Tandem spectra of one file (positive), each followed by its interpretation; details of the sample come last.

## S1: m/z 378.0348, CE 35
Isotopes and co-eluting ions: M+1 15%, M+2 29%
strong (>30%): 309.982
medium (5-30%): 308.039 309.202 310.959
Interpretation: Reads as inorganic or metal-containing ion. A better scan would help confirm this. RT = 718 s

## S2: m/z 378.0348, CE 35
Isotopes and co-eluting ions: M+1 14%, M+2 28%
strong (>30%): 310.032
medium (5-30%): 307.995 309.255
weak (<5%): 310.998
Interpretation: Reads as inorganic or metal-containing ion. A better scan would help confirm this. RT = 727 s

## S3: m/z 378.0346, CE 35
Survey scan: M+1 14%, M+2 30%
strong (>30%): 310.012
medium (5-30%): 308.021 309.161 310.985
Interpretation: Reads as inorganic or metal-containing ion. A better scan would help confirm this. RT = 726 s

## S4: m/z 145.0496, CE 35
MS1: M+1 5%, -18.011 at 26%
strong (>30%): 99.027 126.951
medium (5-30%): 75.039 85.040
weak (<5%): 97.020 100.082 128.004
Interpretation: Ion formula probably C6H9O4+. Some main peaks are unassigned, so the spectrum may be mixed. RT = 718 s

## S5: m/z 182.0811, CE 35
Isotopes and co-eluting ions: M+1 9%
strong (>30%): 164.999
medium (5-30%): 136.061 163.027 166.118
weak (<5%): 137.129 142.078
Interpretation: Ion formula probably C9H12NO3+. A better scan would help confirm this. Some main peaks are unassigned, so the spectrum may be mixed. RT = 717 s

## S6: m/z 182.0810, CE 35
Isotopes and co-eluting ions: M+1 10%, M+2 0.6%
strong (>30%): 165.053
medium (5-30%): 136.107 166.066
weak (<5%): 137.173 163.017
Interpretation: Ion formula probably C9H12NO3+. A better scan would help confirm this. RT = 727 s

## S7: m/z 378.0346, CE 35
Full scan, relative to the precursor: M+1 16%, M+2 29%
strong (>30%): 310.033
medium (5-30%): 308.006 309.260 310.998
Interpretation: Reads as inorganic or metal-containing ion. A better scan would help confirm this. RT = 729 s

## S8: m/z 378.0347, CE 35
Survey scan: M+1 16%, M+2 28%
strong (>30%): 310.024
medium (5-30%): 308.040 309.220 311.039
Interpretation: Reads as inorganic or metal-containing ion. A better scan would help confirm this. RT = 722 s

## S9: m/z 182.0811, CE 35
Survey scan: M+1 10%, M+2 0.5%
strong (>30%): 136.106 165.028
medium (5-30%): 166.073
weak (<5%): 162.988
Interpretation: Ion formula probably C9H12NO3+. A better scan would help confirm this. Some main peaks are unassigned, so the spectrum may be mixed. RT = 723 s

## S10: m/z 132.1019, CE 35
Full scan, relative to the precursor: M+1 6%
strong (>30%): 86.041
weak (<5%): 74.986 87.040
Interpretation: Ion formula probably C6H14NO2+. Some main peaks are unassigned, so the spectrum may be mixed. RT = 714 s

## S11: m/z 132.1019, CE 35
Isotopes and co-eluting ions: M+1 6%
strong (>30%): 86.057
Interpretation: Composition C6H14NO2+; not identified further. Some main peaks are unassigned, so the spectrum may be mixed. RT = 720 s

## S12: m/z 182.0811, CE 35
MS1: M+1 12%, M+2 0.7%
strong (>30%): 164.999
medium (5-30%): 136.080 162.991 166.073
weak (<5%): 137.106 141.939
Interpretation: Ion formula probably C9H12NO3+. Some main peaks are unassigned, so the spectrum may be mixed. RT = 720 s

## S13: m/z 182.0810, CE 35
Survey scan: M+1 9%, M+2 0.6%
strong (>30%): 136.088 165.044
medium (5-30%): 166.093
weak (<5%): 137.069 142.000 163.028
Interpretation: Ion formula probably C9H12NO3+. A better scan would help confirm this. Some main peaks are unassigned, so the spectrum may be mixed. RT = 729 s

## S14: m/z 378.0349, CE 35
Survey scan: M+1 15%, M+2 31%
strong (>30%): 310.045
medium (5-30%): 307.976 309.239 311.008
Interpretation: Reads as inorganic or metal-containing ion. A better scan would help confirm this. RT = 716 s

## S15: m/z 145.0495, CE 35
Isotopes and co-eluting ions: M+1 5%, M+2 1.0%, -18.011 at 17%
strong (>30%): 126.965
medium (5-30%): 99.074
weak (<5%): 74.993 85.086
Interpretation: Ion formula probably C6H9O4+. A better scan would help confirm this. Some main peaks are unassigned, so the spectrum may be mixed. RT = 729 s

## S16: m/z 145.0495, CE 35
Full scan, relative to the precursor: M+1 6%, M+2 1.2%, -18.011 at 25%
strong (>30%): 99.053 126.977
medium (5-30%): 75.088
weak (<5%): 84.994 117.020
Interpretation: Ion formula probably C6H9O4+. A better scan would help confirm this. Some main peaks are unassigned, so the spectrum may be mixed. RT = 715 s

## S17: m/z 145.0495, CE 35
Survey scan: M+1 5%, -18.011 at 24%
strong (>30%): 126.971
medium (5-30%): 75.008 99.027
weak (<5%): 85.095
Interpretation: Ion formula probably C6H9O4+. A better scan would help confirm this. Some main peaks are unassigned, so the spectrum may be mixed. RT = 726 s

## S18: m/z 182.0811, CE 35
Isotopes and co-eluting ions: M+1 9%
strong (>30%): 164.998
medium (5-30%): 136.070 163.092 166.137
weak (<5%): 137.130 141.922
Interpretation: Ion formula probably C9H12NO3+. A better scan would help confirm this. Some main peaks are unassigned, so the spectrum may be mixed. RT = 721 s

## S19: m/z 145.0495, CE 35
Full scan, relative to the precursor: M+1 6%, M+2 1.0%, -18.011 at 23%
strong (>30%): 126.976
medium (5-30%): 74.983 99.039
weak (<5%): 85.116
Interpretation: Ion formula probably C6H9O4+. Some main peaks are unassigned, so the spectrum may be mixed. RT = 728 s

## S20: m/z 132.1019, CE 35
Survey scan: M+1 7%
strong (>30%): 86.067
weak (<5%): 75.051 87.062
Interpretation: Ion formula probably C6H14NO2+. Some main peaks are unassigned, so the spectrum may be mixed. RT = 716 s

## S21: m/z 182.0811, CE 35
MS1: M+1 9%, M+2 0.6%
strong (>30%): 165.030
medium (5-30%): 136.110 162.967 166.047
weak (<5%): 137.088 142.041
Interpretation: Ion formula probably C9H12NO3+. A better scan would help confirm this. Some main peaks are unassigned, so the spectrum may be mixed. RT = 716 s

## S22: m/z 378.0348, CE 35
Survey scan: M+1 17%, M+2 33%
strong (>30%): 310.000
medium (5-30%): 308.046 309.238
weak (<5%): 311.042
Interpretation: Reads as inorganic or metal-containing ion. A better scan would help confirm this. RT = 720 s

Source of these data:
Listed for the study as a whole: Jatropha curcas, blank sample
Mass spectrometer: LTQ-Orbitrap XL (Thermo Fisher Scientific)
Sample: tissue: fruit; dev stage: stage 2; isolate: KDRI2022_SE15_JC0002; organism: Jatropha curcas
Dataset: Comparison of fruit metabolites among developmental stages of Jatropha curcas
